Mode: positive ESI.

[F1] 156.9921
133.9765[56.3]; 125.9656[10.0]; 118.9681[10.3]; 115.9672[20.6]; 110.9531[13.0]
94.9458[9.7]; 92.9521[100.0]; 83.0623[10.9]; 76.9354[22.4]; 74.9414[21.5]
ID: Reads as inorganic or metal-containing ion. RT = 381 s

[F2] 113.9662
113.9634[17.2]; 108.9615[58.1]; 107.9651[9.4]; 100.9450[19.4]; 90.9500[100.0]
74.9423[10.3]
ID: Reads as inorganic or metal-containing ion. This scan alone may not settle the call. RT = 385 s

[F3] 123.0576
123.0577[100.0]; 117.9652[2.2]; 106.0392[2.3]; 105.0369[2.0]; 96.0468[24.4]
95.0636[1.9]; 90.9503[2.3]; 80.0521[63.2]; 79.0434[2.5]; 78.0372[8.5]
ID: Mass differences fit HCN to 96.0468, HNCO to 80.0521, CH3NO to 78.0372. RT = 392 s

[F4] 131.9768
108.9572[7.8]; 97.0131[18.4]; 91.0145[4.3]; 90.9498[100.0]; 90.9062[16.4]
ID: Reads as inorganic or metal-containing ion. This scan alone may not settle the call. RT = 393 s

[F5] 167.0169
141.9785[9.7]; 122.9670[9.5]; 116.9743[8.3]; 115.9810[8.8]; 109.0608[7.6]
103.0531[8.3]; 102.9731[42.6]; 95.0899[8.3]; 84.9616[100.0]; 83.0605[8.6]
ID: Reads as inorganic or metal-containing ion. This scan alone may not settle the call. RT = 401 s

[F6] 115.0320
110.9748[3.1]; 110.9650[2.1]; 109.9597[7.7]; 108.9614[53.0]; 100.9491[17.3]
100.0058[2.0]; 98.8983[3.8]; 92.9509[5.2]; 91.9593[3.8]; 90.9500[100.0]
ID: Reads as inorganic or metal-containing ion. RT = 411 s

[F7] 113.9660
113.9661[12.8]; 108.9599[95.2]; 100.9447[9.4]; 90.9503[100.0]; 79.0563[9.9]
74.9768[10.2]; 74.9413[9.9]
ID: Reads as inorganic or metal-containing ion. This scan alone may not settle the call. RT = 418 s

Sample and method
Species: Mus musculus
Mass spectrometer: maXis
Preparation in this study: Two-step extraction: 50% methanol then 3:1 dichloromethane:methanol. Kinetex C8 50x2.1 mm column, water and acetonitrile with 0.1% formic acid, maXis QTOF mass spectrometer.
Health: uninfected control
Material: heart tissue
Dataset: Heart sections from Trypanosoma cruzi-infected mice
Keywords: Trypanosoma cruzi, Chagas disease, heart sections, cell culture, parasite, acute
